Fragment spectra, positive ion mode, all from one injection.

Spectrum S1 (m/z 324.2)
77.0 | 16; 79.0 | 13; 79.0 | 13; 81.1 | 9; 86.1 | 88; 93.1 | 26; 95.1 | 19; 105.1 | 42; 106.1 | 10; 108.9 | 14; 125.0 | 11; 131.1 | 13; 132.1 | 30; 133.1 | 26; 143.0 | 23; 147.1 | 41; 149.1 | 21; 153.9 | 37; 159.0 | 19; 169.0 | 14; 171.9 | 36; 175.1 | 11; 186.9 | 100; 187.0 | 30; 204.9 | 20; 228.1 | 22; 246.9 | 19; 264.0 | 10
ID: Ion formula probably C18H30NO4+. Observed at 151 s.

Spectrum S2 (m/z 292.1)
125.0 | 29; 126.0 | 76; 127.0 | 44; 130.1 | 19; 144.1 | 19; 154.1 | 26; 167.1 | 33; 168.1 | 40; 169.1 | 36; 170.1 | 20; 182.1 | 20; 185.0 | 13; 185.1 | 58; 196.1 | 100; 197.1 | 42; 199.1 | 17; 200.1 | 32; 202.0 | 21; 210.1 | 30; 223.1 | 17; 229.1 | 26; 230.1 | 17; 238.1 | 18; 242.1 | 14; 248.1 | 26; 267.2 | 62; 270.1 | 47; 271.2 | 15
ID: Ion formula probably C17H19NNaO2+. Another ion of the same compound would help confirm this. Observed at 158 s.

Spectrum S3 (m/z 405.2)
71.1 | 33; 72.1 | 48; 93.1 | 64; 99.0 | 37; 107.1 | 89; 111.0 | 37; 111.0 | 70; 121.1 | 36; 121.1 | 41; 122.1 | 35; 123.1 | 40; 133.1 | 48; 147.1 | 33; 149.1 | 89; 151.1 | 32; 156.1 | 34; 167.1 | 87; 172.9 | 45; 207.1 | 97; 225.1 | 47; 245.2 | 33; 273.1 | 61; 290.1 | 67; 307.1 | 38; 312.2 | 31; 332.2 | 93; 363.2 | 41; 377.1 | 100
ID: Ion formula C19H33O9+; adduct and structure open. This scan alone may not settle the call. Observed at 123 s.

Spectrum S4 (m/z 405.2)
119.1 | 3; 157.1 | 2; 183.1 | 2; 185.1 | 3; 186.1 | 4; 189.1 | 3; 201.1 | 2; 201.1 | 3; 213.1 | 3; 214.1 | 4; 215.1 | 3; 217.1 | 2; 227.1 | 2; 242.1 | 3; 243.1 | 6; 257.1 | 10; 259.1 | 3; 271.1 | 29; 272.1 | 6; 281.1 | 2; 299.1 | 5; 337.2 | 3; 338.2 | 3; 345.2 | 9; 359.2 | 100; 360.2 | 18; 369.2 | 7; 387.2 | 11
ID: Ion formula probably C23H33O6+. Estimated probability 0.84. Observed at 184 s.

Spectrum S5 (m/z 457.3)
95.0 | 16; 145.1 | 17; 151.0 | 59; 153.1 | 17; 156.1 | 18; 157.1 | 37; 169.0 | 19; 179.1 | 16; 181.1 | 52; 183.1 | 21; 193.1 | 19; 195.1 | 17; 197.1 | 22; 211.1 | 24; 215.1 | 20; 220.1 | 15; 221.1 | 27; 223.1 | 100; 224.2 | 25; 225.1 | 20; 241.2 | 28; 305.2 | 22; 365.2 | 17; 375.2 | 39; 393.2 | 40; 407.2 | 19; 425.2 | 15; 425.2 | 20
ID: Ion formula probably C27H37O6+. Estimated probability 0.82. Observed at 222 s.

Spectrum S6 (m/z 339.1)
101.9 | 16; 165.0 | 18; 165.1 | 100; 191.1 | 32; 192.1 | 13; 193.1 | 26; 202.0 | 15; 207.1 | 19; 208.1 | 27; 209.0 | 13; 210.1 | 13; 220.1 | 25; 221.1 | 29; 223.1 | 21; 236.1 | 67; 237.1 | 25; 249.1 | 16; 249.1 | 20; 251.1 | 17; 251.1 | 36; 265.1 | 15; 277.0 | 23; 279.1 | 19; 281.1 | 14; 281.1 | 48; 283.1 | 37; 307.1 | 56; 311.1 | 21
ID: Ion formula probably C20H19O5+. Estimated probability 0.82. Observed at 229 s.
Ranked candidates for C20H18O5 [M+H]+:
- Methyl tanshinonate, COC(=O)C1(C)CCCc2c1ccc1c2C(=O)C(=O)c2c(C)coc2-1: 0.20
- methyl 2-methoxy-5-[5-(4-methoxyphenyl)furan-2-yl]benzoate, COC(=O)c1cc(-c2ccc(-c3ccc(OC)cc3)o2)ccc1OC: 0.06
- 2-(2-oxo-4-phenyl-6-propylchromen-7-yl)oxyacetic acid, CCCc1cc2c(-c3ccccc3)cc(=O)oc2cc1OCC(=O)O: 0.04
- methyl 3-(7-methoxy-2-oxo-4-phenylchromen-6-yl)propanoate, COC(=O)CCc1cc2c(-c3ccccc3)cc(=O)oc2cc1OC: 0.04
- not listed: 0.66

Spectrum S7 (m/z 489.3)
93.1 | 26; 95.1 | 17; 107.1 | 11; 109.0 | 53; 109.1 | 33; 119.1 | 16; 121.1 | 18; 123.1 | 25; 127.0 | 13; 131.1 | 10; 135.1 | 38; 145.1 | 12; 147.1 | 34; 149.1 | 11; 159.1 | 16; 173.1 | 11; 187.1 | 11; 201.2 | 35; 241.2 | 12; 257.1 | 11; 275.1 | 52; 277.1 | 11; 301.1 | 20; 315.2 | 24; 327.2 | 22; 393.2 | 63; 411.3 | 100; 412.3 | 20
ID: Ion formula probably C28H41O7+. Estimated probability 0.85. Observed at 190 s.

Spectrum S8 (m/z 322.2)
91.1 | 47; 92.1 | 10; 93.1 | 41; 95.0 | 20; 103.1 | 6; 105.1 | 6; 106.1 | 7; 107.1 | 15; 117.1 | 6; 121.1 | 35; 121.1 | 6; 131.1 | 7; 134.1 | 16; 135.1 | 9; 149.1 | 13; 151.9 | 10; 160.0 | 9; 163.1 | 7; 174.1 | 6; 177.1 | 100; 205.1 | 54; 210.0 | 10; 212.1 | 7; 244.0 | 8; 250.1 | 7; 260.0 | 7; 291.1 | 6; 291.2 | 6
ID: Ion formula probably C18H28NO4+. Estimated probability 0.89. Observed at 203 s.

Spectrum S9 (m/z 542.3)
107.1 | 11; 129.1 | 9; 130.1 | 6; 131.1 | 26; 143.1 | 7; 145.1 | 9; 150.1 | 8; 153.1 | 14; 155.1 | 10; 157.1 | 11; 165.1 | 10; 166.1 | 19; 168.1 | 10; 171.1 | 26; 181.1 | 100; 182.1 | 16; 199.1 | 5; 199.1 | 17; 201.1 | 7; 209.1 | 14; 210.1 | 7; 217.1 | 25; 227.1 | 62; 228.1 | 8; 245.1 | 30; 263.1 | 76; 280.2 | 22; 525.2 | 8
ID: Ion formula probably C30H40NO8+. Estimated probability 0.60. Observed at 144 s.

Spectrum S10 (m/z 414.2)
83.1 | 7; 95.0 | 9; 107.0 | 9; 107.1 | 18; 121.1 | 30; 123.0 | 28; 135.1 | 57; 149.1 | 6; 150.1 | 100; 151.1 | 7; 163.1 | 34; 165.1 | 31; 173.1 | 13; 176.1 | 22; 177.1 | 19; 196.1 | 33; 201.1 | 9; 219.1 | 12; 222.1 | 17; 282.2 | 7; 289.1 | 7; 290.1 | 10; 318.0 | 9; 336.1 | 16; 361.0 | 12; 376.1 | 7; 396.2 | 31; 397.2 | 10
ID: Ion C23H28NO6+, likely [M+H]+ of C23H27NO6; structure open. Estimated probability 0.88. Observed at 165 s.

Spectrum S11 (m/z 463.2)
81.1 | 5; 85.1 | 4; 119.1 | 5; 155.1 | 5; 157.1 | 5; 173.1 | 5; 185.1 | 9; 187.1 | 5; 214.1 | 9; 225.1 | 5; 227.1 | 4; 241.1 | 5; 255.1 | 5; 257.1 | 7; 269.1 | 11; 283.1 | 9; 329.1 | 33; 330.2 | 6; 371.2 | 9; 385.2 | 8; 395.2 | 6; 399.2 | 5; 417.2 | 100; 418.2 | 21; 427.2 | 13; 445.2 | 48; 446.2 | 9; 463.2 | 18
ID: Ion formula probably C25H35O8+. Estimated probability 0.60. Observed at 178 s.

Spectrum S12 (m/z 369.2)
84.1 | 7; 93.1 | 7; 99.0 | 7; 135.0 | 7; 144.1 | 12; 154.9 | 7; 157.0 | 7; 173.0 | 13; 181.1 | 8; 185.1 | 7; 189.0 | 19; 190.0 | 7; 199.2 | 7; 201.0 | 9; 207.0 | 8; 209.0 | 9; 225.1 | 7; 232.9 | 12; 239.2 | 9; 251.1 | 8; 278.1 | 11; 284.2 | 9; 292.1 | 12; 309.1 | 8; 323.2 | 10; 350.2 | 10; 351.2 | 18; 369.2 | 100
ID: Ion formula probably C22H25O5+. This scan alone may not settle the call. Observed at 202 s.

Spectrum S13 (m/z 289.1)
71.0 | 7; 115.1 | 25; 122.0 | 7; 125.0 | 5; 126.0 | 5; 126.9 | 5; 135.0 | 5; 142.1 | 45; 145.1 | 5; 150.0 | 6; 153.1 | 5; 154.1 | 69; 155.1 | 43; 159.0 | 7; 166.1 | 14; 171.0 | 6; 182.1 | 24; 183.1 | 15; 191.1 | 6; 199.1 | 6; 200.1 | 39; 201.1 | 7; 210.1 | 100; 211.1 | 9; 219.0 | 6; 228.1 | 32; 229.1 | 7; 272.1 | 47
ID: Ion C15H17N2O4+, likely [M+H]+ of C15H16N2O4; structure open. Estimated probability 0.84. Observed at 127 s.
Ranked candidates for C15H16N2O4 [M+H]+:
- Penipyridone D, NC(=O)c1cn(CCO)c(C(O)c2ccccc2)cc1=O: 0.38
- NC(=O)c1cnc(C(O)c2ccccc2)cc1OCCO: 0.04
- not listed: 0.58

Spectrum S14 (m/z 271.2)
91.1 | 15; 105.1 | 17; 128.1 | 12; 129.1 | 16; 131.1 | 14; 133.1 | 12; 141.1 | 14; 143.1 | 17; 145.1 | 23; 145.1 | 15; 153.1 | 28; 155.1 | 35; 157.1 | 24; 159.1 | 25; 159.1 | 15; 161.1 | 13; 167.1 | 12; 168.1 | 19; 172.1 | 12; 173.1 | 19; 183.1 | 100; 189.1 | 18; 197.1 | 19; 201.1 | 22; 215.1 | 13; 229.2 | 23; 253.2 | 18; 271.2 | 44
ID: Ion formula probably C19H27O+. Estimated probability 0.84. Observed at 270 s.

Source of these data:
Instrument: Maxis II HD Bruker q-TOF
Preparation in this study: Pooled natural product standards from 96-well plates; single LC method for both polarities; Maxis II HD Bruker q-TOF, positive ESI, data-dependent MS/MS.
Run type: standard
Data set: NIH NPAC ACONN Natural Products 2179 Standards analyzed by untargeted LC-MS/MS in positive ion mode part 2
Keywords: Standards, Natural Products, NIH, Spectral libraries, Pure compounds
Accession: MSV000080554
